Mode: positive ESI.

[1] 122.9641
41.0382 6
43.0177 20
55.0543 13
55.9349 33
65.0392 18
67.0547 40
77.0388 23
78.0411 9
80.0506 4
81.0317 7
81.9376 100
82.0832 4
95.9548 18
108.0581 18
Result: Likely iron adduct ion: FeC3H3N2+.

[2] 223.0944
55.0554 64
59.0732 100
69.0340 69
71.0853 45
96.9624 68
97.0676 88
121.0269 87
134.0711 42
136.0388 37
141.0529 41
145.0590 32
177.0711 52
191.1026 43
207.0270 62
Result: Low-mass fragments fit 71.0853 C5H11+, 69.0340 C4H5O+, 55.0554 C4H7+.

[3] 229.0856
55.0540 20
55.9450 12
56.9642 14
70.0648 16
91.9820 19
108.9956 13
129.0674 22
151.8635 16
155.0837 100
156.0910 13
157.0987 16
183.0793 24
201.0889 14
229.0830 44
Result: Losses from the precursor: CH2O2 to 183.0793, C2H2O3 to 155.0837. Low-mass fragments fit 70.0648 C4H8N+, 55.0540 C4H7+. Possible markers: 70.0648 (proline immonium).

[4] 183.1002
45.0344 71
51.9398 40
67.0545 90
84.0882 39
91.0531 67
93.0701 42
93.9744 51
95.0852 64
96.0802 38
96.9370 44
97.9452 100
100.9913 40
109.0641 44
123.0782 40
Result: Ion formula probably C10H15O3+. The call may need more than this one scan. Some main peaks are unassigned, so the spectrum may be mixed.

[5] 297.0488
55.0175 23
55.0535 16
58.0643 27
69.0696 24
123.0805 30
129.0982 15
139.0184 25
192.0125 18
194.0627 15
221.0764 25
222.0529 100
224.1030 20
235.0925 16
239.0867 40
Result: Low-mass fragments fit 69.0696 C5H9+, 58.0643 C3H8N+, 55.0535 C4H7+, 55.0175 C3H3O+.

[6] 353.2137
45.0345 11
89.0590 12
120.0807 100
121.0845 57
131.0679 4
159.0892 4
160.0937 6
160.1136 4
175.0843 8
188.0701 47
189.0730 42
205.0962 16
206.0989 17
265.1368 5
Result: Low-mass fragments fit 120.0807 C8H10N+, 89.0590 C4H9O2+, 45.0345 C2H5O+. Possible markers: 120.0807 (phenylalanine immonium).

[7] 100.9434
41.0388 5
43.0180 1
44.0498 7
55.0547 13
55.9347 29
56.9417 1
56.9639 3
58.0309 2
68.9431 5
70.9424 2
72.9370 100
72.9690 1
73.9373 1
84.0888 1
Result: Unassigned.

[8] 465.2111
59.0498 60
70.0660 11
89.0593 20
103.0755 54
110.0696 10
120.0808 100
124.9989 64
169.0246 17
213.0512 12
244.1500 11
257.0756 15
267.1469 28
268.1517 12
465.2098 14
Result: Low-mass fragments fit 120.0808 C8H10N+, 89.0593 C4H9O2+, 70.0660 C4H8N+, 59.0498 C3H7O+. Possible markers: 120.0808 (phenylalanine immonium), 89.0593 (polyethylene glycol unit).

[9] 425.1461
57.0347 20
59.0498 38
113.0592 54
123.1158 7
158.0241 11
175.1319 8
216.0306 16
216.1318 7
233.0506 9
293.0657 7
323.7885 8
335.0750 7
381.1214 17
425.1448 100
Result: Low-mass fragments fit 59.0498 C3H7O+.

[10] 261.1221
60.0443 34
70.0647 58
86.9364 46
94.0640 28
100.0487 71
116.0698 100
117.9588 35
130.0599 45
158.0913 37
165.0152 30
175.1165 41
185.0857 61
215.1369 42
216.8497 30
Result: Ion formula probably C14H17N2O3+. The call may need more than this one scan. Some main peaks are unassigned, so the spectrum may be mixed.

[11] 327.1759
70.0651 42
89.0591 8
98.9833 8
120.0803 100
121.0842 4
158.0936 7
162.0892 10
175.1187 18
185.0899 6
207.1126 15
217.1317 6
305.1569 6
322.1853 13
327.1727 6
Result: Low-mass fragments fit 120.0803 C8H10N+, 89.0591 C4H9O2+, 70.0651 C4H8N+. Possible markers: 120.0803 (phenylalanine immonium), 70.0651 (proline immonium).

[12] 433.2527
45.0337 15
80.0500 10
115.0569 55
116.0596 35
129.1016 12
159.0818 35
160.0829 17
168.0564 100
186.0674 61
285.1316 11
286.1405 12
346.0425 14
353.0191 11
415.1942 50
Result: Low-mass fragments fit 80.0500 C5H6N+, 45.0337 C2H5O+.

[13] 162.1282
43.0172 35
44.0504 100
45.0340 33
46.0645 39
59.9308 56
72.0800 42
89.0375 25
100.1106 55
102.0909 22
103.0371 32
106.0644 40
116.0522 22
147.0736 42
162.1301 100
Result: Losses from the precursor: C4H8 to 106.0644. Low-mass fragments fit 44.0504 C2H6N+.

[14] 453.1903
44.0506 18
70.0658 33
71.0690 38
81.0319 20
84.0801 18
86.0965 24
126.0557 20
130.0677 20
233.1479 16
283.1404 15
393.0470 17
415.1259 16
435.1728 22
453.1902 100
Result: Low-mass fragments fit 126.0557 C6H8NO2+, 86.0965 C5H12N+, 84.0801 C5H10N+, 70.0658 C4H8N+, 44.0506 C2H6N+. Possible markers: 86.0965 (leucine or isoleucine immonium), 84.0801 (lysine or pipecolate immonium), 70.0658 (proline immonium).

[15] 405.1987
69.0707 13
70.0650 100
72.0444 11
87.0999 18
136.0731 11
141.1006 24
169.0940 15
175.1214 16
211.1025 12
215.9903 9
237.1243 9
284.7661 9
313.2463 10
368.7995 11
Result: Ion formula probably C16H29N4O8+.
Peak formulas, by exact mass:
- 69.0707 C5H9+
- 70.0650 C4H8N+
- 72.0444 C3H6NO+
- 211.1025 C5H15N4O5+
- 237.1243 C12H17N2O3+

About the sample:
Organism: Homo sapiens
Instrument: 6545 Q-TOF LC/MS
Dataset: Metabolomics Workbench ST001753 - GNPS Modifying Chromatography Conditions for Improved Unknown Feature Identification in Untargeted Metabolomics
